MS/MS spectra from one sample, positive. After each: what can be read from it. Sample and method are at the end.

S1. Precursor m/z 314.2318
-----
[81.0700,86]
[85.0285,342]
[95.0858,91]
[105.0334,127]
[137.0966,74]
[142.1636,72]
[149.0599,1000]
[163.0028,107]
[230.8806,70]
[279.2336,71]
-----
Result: Tentative composition C17H32NO4+. The call may need more than this one scan. tR 5.8 min.
Fragment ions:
  m/z 81.0700 C6H9+
  m/z 85.0285 C4H5O2+
  m/z 95.0858 C7H11+
  m/z 105.0334 C7H5O+
  m/z 137.0966 C9H13O+
  m/z 149.0599 C9H9O2+

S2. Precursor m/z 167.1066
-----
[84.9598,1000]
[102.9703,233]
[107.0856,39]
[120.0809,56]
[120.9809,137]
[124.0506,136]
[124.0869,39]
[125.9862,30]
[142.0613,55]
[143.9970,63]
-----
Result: Tentative composition C10H15O2+. The call may need more than this one scan. Some main peaks are unassigned, so the spectrum may be mixed. tR 5.8 min.

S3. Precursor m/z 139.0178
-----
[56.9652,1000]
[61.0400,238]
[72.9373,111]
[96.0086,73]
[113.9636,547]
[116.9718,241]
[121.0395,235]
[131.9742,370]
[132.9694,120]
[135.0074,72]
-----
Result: Likely inorganic or metal-containing ion. This scan alone may not settle the call. tR 6.0 min.

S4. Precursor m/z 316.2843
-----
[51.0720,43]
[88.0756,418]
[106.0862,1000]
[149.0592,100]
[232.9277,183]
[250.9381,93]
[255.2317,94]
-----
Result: Likely formula C18H37NO3 ([M+H]+, ion C18H38NO3+). Class: Fatty Acyls. tR 6.3 min.
Ranked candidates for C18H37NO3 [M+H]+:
  30% N,N-bis(2-hydroxyethyl)tetradecanamide, CCCCCCCCCCCCCC(=O)N(CCO)CCO
  70% other
Fragment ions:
  m/z 88.0756 C4H10NO+
  m/z 106.0862 C4H12NO2+
  m/z 255.2317 C16H31O2+

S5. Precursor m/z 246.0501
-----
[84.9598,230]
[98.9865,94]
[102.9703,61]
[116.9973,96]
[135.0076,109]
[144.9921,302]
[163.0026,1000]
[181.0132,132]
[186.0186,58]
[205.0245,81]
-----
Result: Tentative formulas, best first: C7H14NNaO5P+ 0.20. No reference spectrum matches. tR 6.4 min.

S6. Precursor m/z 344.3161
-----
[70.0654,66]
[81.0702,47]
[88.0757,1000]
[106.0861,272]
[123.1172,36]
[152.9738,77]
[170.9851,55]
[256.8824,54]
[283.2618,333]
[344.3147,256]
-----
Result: Tentatively N,N-bis(2-hydroxyethyl)hexadecanamide, CCCCCCCCCCCCCCCC(=O)N(CCO)CCO or a related isomer (C20H41NO3, [M+H]+). Class: Fatty Acyls. tR 6.4 min.
Ranked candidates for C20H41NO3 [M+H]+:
  63% N,N-bis(2-hydroxyethyl)hexadecanamide, CCCCCCCCCCCCCCCC(=O)N(CCO)CCO
  4% 2-(2-hydroxyethylamino)ethyl hexadecanoate, CCCCCCCCCCCCCCCC(=O)OCCNCCO (in silico)
  33% other
Fragment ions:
  m/z 70.0654 C4H8N+
  m/z 81.0702 C6H9+
  m/z 88.0757 C4H10NO+
  m/z 106.0861 C4H12NO2+
  m/z 344.3147 C20H42NO3+ precursor

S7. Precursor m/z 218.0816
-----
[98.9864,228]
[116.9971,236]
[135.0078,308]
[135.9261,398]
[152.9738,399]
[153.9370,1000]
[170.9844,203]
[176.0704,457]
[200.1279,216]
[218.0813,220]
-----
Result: Losses from the precursor: C2H2O to 176.0704. No confident formula. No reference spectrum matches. tR 6.7 min.

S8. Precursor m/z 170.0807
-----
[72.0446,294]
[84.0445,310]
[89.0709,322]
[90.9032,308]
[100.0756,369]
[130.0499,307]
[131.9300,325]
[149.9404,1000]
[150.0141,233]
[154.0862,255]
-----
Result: The ion is C8H12NO3+. This scan alone may not settle the call. Some main peaks are unassigned, so the spectrum may be mixed. tR 6.8 min.

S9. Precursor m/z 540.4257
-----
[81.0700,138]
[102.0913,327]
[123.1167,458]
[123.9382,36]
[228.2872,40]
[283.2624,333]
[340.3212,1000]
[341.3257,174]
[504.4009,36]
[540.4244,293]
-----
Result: Likely formula C31H57NO6 ([M+H]+, ion C31H58NO6+). tR 6.9 min.
Ranked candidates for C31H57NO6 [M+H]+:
  23% CCCCCCCCCCCCCCCC(=O)OCCN1C(C)(C)CC(OC(=O)CCC(=O)O)CC1(C)C (in silico)
  77% other
Fragment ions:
  m/z 81.0700 C6H9+
  m/z 102.0913 C5H12NO+
  m/z 123.1167 C9H15+
  m/z 283.2624 C18H35O2+
  m/z 340.3212 C21H42NO2+
  m/z 540.4244 C31H58NO6+ precursor

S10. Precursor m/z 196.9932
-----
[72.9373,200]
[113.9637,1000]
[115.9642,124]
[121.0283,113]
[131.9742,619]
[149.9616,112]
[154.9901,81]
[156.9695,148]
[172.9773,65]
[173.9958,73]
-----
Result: Likely inorganic or metal-containing ion. tR 7.0 min.

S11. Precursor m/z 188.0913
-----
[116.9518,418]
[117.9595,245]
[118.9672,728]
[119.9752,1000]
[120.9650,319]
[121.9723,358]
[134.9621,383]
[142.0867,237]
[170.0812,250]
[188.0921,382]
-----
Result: Tentative composition C8H14NO4+. Some main peaks are unassigned, so the spectrum may be mixed. tR 7.2 min.

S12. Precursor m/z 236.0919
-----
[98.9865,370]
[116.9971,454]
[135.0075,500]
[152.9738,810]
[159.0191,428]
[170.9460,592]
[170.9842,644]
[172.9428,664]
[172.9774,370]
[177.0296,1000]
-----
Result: Likely calcium adduct ion: CaC6H18N3O4+. tR 7.2 min.

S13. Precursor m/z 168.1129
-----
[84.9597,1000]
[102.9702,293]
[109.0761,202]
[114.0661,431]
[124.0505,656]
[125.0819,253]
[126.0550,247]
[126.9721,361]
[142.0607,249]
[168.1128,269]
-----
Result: Likely formula C8H13N3O ([M+H]+, ion C8H14N3O+). tR 7.9 min.

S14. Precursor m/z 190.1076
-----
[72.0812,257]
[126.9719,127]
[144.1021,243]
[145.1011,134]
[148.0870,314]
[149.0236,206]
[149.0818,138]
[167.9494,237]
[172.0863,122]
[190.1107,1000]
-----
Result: Losses from the precursor: CH2O2 to 144.1021. Low-mass fragments fit 148.0870 C8H10N3+, 144.1021 C7H14NO2+, 72.0812 C4H10N+. No confident formula. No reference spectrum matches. tR 8.3 min.

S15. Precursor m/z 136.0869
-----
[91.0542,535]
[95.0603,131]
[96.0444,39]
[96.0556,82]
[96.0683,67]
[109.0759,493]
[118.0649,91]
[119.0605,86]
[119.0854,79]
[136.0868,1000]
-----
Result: The ion is C7H10N3+. tR 8.6 min.
Fragment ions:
  m/z 95.0603 C5H7N2+
  m/z 96.0556 C4H6N3+
  m/z 109.0759 C6H9N2+
  m/z 119.0605 C7H7N2+
  m/z 136.0868 C7H10N3+ precursor

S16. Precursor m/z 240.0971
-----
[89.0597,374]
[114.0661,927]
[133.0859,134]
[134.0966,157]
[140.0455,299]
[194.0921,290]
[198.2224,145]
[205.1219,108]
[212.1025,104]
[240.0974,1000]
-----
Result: Tentative composition C10H14N3O4+. tR 8.7 min.
Fragment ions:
  m/z 89.0597 C4H9O2+
  m/z 114.0661 C4H8N3O+
  m/z 134.0966 C9H12N+
  m/z 140.0455 C5H6N3O2+
  m/z 194.0921 C9H12N3O2+
  m/z 212.1025 C9H14N3O3+
  m/z 240.0974 C10H14N3O4+ precursor

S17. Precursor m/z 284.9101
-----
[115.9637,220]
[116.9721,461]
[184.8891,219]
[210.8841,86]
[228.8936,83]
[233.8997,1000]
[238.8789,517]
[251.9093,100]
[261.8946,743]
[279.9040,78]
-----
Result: Likely inorganic or metal-containing ion. tR 9.2 min.

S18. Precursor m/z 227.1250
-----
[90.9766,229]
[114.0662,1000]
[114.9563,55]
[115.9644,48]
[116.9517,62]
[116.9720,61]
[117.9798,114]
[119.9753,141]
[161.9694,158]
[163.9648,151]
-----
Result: Likely inorganic or metal-containing ion. tR 9.8 min.

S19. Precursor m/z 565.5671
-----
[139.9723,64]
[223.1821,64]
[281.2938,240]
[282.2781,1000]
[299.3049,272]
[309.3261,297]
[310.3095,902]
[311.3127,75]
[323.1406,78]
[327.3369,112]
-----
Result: [M+H]+ of C36H72N2O2; probably N-[2-(hexadecanoylamino)ethyl]octadecanamide, CCCCCCCCCCCCCCCCCC(=O)NCCNC(=O)CCCCCCCCCCCCCCC or a near isomer. Class: Fatty Acyls. tR 10.1 min.
Ranked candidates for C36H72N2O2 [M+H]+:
  73% N-[2-(hexadecanoylamino)ethyl]octadecanamide, CCCCCCCCCCCCCCCCCC(=O)NCCNC(=O)CCCCCCCCCCCCCCC
  27% other
Fragment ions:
  m/z 281.2938 C18H37N2+
  m/z 282.2781 C18H36NO+
  m/z 299.3049 C18H39N2O+
  m/z 309.3261 C20H41N2+
  m/z 310.3095 C20H40NO+
  m/z 327.3369 C20H43N2O+

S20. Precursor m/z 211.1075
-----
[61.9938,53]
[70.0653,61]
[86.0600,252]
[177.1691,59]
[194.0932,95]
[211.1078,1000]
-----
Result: Likely formula C10H14N2O3 ([M+H]+, ion C10H15N2O3+). tR 11.2 min.
Ranked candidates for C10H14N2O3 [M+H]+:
  27% Cyclic-Pro-hyp, O=C1C2CC(O)CN2C(=O)C2CCCN12
  11% Pelopurin A, O=C1C2CCCN2C(=O)C2(O)CCCN12
  62% other
Fragment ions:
  m/z 70.0653 C4H8N+
  m/z 86.0600 C4H8NO+
  m/z 211.1078 C10H15N2O3+ precursor

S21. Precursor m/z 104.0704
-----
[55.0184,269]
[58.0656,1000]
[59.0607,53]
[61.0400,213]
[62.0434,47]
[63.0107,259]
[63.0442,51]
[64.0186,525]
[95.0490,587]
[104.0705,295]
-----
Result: Likely formula C4H9NO2 ([M+H]+, ion C4H10NO2+). tR 11.2 min.

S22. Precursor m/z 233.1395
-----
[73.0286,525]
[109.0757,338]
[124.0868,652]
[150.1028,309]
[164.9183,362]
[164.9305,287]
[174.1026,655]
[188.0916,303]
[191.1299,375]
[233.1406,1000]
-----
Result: Tentative composition C12H17N4O+. This ion alone may not settle the call. tR 11.8 min.
Fragment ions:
  m/z 109.0757 C6H9N2+
  m/z 124.0868 C6H10N3+
  m/z 150.1028 C8H12N3+
  m/z 174.1026 C10H12N3+
  m/z 191.1299 C10H15N4+
  m/z 233.1406 C12H17N4O+ precursor

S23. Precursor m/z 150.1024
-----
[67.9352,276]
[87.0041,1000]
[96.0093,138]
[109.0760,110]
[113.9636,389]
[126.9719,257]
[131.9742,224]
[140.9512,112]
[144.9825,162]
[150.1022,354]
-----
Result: The ion is C8H12N3+. This scan alone may not settle the call. Some main peaks are unassigned, so the spectrum may be mixed. tR 11.9 min.

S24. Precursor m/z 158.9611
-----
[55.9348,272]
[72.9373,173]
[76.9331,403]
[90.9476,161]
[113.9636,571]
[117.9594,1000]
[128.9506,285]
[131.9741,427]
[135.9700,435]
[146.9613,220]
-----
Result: Likely inorganic or metal-containing ion. tR 12.0 min.

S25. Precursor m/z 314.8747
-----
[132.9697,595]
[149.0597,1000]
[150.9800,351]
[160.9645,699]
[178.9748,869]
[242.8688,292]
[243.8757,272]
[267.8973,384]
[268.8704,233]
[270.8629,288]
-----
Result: Likely inorganic or metal-containing ion. tR 12.3 min.

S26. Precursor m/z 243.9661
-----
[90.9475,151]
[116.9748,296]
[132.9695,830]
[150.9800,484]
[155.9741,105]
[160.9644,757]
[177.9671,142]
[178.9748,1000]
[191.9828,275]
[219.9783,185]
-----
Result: Likely inorganic or metal-containing ion. tR 12.4 min.

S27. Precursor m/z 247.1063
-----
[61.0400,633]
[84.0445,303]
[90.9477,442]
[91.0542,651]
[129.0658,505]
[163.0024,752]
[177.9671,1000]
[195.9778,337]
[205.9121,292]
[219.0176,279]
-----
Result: The ion is C13H15N2O3+. Some main peaks are unassigned, so the spectrum may be mixed. tR 12.5 min.

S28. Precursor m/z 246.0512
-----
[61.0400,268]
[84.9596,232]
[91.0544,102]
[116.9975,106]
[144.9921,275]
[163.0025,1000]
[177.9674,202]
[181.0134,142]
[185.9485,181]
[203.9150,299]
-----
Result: Low-mass fragments fit 91.0544 C7H7+. Tentative formulas, best first: C11H8N3O4+ 0.09. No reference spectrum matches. tR 12.5 min.

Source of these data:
Source: Homo sapiens
Mass spectrometer: Q Exactive
Sample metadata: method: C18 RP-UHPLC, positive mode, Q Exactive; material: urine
Project: IIN - Seed Urine Data
Tags: Urine, Diabetes, Human
